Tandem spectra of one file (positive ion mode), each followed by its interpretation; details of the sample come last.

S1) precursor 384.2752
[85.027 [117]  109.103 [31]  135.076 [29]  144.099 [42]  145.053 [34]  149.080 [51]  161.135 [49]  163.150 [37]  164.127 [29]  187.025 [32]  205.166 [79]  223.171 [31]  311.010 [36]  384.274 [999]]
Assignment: Ion formula probably C21H38NO5+. RT = 6.2 min

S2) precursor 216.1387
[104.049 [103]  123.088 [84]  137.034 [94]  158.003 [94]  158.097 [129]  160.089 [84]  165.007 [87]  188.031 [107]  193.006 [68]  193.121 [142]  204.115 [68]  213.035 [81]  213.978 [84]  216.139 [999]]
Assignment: Ion formula probably C14H18NO+. RT = 6.7 min

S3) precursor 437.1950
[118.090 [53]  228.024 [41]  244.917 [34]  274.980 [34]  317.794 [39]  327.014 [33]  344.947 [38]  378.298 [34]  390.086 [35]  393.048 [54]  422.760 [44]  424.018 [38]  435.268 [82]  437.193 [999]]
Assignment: Ion formula probably C24H30NaO6+. This scan alone may not settle the call. RT = 7.4 min

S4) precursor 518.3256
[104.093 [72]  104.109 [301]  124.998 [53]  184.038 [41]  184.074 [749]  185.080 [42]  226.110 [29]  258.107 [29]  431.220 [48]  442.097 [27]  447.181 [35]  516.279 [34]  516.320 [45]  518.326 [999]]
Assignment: C26H49NO7P+; most likely C26H48NO7P as [M+H]+. No structure assigned. This scan alone may not settle the call. RT = 7.6 min.
Annotated peaks: 184.038 = C4H11NO5P+; 184.074 = C5H15NO4P+; 431.220 = C21H36O7P+ (loss of C5H13N)

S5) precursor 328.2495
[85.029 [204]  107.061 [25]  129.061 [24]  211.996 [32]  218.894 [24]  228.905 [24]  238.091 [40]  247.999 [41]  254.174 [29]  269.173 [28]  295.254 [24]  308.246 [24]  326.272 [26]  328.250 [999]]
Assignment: Ion formula probably C18H34NO4+. RT = 6.1 min

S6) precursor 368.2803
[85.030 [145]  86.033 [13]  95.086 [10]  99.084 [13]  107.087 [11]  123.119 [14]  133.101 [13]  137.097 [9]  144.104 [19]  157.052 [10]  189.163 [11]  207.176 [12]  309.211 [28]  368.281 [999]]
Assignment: Ion formula probably C21H38NO4+. The call may need more than this one scan. RT = 6.9 min.
Annotated peaks: 85.030 = C4H5O2+; 95.086 = C7H11+; 107.087 = C8H11+; 133.101 = C10H13+; 137.097 = C9H13O+; 207.176 = C14H23O+; 368.281 = C21H38NO4+ (precursor)

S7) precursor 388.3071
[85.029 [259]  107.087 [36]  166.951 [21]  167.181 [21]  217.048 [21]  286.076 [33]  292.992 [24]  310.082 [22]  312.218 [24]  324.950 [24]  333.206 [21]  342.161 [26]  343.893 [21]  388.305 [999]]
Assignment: Small ions: 85.029 C4H5O2+. No formula scored well. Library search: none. RT = 6.9 min

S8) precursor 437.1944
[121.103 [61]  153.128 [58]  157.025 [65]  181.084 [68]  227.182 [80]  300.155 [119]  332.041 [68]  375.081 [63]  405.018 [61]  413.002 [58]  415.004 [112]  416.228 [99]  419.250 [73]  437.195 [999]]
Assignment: Ion formula probably C24H30NaO6+. RT = 7.4 min

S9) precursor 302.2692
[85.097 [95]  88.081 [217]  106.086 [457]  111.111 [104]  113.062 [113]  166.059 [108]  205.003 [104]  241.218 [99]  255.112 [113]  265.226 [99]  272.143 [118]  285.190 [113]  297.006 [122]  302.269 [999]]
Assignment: Ion formula probably C17H36NO3+. RT = 7.5 min

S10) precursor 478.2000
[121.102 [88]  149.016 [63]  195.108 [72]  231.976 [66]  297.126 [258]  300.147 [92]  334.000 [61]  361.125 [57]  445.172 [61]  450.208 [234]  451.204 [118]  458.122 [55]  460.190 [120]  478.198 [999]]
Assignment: Ion formula probably C26H28N3O6+. This scan alone may not settle the call. RT = 6.9 min

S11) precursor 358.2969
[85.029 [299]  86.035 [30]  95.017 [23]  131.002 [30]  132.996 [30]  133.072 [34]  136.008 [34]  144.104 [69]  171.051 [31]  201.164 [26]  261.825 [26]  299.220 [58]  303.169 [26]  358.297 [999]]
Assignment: Ion formula probably C20H40NO4+. This scan alone may not settle the call. RT = 7.4 min.
Annotated peaks: 85.029 = C4H5O2+; 358.297 = C20H40NO4+ (precursor)

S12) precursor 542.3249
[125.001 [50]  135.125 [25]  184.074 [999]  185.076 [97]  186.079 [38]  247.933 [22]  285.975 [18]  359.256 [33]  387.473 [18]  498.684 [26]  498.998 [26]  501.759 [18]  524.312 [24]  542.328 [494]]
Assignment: Ion formula probably C28H49NO7P+. This scan alone may not settle the call. RT = 7.5 min.
Annotated peaks: 125.001 = C2H6O4P+; 184.074 = C5H15NO4P+; 542.328 = C28H49NO7P+ (precursor)

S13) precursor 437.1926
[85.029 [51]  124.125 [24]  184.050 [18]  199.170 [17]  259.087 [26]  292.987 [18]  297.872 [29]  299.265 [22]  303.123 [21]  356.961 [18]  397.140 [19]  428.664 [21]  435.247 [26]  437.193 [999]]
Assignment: Ion formula probably C24H30NaO6+. This scan alone may not settle the call. RT = 7.5 min

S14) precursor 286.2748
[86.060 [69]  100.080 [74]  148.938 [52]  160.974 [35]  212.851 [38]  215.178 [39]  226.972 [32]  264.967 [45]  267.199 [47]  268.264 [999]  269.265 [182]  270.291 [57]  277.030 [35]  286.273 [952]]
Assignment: Precursor loses H2O to 268.264. Candidate ion formulas, none certain: C17H36NO2+ 0.88. The first would be C17H35NO2 as [M+H]+. Assuming C17H36NO2+: main product ions: 268.264 C17H34NO+, 86.060 C4H8NO+. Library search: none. RT = 7.1 min

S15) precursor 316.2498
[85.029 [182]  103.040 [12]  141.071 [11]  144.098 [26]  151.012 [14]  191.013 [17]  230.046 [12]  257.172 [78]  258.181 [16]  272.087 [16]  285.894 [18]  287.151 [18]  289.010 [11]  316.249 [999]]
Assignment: Ion formula probably C17H34NO4+. This scan alone may not settle the call. RT = 6.2 min.
Annotated peaks: 85.029 = C4H5O2+; 141.071 = C11H9+; 316.249 = C17H34NO4+ (precursor)

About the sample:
Organism or sample type: Mus musculus
Instrument: Bruker impact HD (Q-TOF)
Preparation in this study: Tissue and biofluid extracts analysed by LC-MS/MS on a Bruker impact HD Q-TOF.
Material: placenta
Treatment: saline (vehicle control)
Time: embryonic day 17.5
Data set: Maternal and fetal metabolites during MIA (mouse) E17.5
